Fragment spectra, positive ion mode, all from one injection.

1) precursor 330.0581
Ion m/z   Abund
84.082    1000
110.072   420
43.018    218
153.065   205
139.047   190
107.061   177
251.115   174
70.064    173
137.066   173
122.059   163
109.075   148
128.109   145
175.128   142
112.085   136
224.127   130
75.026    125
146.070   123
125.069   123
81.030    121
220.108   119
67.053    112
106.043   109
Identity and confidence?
Formula candidates: C10H13N5O6P+, score 0.20. Fragments with one fitting formula: 109.075 C6H9N2+, 84.082 C5H10N+, 70.064 C4H8N+, 43.018 C2H3O+. Often a marker: 84.082 (lysine or pipecolate immonium), 70.064 (proline immonium); isomers are possible. Observed at 1.2 min.

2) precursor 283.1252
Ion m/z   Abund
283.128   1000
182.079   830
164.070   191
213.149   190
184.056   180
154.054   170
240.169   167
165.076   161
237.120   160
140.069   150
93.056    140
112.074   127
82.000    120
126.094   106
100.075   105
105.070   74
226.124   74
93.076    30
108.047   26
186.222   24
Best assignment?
Best ion formula, uncertain: C11H20N2NaO5+. This scan alone may not settle the call. Estimated probability 0.69. Observed at 1.9 min.

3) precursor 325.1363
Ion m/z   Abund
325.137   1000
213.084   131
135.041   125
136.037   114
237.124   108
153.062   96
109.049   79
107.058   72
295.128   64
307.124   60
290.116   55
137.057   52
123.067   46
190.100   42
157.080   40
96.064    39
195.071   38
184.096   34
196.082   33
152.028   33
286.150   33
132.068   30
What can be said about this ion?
Likely CC(=O)NC(CCCN(O)C(=O)C=C(C)CCO)C(=O)O (C13H22N2O6, [M+Na]+). This scan alone may not settle the call. Estimated probability 0.71. Observed at 2.0 min.
Structure candidates for C13H22N2O6 [M+Na]+, most likely first: CC(=O)NC(CCCN(O)C(=O)C=C(C)CCO)C(=O)O, p=71%; not listed, p=29%

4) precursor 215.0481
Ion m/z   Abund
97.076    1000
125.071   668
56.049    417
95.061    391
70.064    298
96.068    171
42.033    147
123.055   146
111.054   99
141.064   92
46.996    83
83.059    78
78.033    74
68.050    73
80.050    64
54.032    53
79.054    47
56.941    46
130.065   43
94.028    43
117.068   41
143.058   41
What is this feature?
Fragments: 125.071 C6H9N2O+, 97.076 C5H9N2+, 56.049 C3H6N+. Best ion formula, uncertain: C8H11N2O3S+. Estimated probability 0.54. Observed at 2.0 min.

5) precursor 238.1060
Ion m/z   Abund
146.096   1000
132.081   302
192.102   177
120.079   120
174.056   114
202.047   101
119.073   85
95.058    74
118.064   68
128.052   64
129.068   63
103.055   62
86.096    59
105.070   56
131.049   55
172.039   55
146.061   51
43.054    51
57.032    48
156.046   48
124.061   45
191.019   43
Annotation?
Assigned ions: 192.102 C11H14NO2+, 174.056 C10H8NO2+, 146.096 C10H12N+, 132.081 C9H10N+, 118.064 C8H8N+, 103.055 C8H7+. Tentatively 1-carboxyethylphenylalanine, CC(NC(Cc1ccccc1)C(=O)O)C(=O)O or a related isomer (C12H15NO4, [M+H]+). Likely class: Carboxylic acids and derivatives. Estimated probability 0.55. Observed at 1.8 min.
Structure candidates for C12H15NO4 [M+H]+, most likely first: 1-carboxyethylphenylalanine, CC(NC(Cc1ccccc1)C(=O)O)C(=O)O, p=48%; not listed, p=52%

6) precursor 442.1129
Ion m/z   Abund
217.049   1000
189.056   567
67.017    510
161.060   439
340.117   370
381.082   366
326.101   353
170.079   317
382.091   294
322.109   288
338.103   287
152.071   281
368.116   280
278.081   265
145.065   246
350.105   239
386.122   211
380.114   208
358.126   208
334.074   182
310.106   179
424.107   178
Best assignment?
Assigned ions: 217.049 C12H9O4+, 189.056 C11H9O3+, 161.060 C10H9O2+, 67.017 C4H3O+. C22H20NO9+; most likely C22H19NO9 as [M+H]+. No structure assigned. Estimated probability 0.86. Observed at 2.1 min.

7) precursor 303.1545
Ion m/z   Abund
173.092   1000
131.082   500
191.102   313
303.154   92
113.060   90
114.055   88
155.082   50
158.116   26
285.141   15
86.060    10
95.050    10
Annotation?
Peaks explained: 173.092 C7H13N2O3+, 131.082 C5H11N2O2+. Likely CC(=O)NC(CCCN(O)C(=O)C=C(C)CCO)C(=O)O (C13H22N2O6, [M+H]+). Estimated probability 0.72. Observed at 2.0 min.
Structure candidates for C13H22N2O6 [M+H]+, most likely first: CC(=O)NC(CCCN(O)C(=O)C=C(C)CCO)C(=O)O, p=72%; not listed, p=28%

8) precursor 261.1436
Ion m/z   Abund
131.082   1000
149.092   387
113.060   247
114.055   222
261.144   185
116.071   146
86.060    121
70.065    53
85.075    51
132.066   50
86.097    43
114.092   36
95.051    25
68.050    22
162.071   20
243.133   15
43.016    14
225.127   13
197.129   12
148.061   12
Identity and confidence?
Peaks explained: 149.092 C5H13N2O3+, 131.082 C5H11N2O2+. Likely CC(=CC(=O)N(O)CCCC(N)C(=O)O)CCO (C11H20N2O5, [M+H]+). Estimated probability 0.77. Observed at 1.3 min.
Structure candidates for C11H20N2O5 [M+H]+, most likely first: CC(=CC(=O)N(O)CCCC(N)C(=O)O)CCO, p=77%; not listed, p=23%

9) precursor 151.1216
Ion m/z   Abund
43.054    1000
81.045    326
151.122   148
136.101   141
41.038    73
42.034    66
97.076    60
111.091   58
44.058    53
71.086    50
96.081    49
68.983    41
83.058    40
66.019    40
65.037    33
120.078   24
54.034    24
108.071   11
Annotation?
C9H15N2+; most likely C9H14N2 as [M+H]+. No structure assigned. Estimated probability 0.84. Observed at 1.6 min.

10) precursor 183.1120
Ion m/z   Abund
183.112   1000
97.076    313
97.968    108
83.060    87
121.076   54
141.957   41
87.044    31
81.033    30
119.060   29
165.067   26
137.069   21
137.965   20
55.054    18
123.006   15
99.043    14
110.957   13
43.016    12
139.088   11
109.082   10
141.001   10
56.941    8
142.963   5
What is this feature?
Fragment formulas: 121.076 C7H9N2+, 97.076 C5H9N2+, 83.060 C4H7N2+. Best ion formula, uncertain: C9H15N2O2+. Estimated probability 0.66. Observed at 1.5 min.
Structure candidates for C9H14N2O2 [M+H]+, most likely first: 4-(4,5-dimethylimidazol-1-yl)butanoic acid, Cc1ncn(CCCC(=O)O)c1C, p=13%; not listed, p=87%

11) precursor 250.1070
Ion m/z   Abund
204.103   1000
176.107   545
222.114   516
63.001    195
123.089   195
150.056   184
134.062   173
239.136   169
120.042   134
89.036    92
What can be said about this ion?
Fragments: 222.114 C12H16NO3+, 204.103 C12H14NO2+, 176.107 C11H14NO+. C13H16NO4+; most likely C13H15NO4 as [M+H]+. No structure assigned. Estimated probability 0.89. Observed at 2.0 min.
Structure candidates for C13H15NO4 [M+H]+, most likely first: Erinacerin M, CC(=O)c1cn2c(cc1=O)COC(=O)C2C(C)C, p=12%; not listed, p=88%

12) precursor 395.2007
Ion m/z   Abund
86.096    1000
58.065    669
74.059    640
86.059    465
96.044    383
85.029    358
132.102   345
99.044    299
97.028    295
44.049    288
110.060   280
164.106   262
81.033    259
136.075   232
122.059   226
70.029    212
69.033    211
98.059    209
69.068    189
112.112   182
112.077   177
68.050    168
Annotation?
C16H31N2O9+; most likely C16H30N2O9 as [M+H]+. No structure assigned. This scan alone may not settle the call. Estimated probability 0.90. Observed at 1.5 min.

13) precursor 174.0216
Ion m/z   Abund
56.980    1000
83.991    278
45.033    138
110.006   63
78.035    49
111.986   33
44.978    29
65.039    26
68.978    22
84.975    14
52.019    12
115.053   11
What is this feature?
Fragments: 83.991 C3H2NS+, 56.980 C2HS+. Likely 2-(1-hydroxyethyl)-1,3-thiazole-4-carboxylic acid, CC(O)c1nc(C(=O)O)cs1 (C6H7NO3S, [M+H]+). Likely class: Azoles. Estimated probability 0.72. Observed at 1.8 min.
Structure candidates for C6H7NO3S [M+H]+, most likely first: 2-(1-hydroxyethyl)-1,3-thiazole-4-carboxylic acid, CC(O)c1nc(C(=O)O)cs1, p=72%; not listed, p=28%

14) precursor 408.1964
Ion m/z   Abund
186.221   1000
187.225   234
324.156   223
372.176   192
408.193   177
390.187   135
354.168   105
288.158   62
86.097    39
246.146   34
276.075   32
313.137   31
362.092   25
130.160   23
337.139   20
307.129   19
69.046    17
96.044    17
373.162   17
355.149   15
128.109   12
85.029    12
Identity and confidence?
Formula candidates: C19H31NNaO7+, score 0.34; C16H30N3O9+, score 0.25. Mass differences fit H2O to 390.187, 2 H2O to 372.176. Observed at 1.6 min.

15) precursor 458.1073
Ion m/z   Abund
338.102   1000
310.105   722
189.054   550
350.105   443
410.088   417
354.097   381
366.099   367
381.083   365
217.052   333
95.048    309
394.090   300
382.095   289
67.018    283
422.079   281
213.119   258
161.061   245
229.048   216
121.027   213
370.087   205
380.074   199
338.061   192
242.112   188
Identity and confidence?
Fragments: 410.088 C21H16NO8+, 338.102 C19H16NO5+, 189.054 C11H9O3+. Best ion formula, uncertain: C22H20NO10+. Estimated probability 0.59. Observed at 1.7 min.

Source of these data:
Species: Penicillium atrosanguineum
MS platform: 6545 Q-TOF LC/MS
Preparation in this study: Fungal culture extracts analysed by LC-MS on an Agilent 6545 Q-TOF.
Study design: Penicillium atrosanguineum was grown on various growth media and carbon sources to find what triggers production of the radical phoenicin. Extracts were analysed by LC-MS and molecular networking.
Dataset: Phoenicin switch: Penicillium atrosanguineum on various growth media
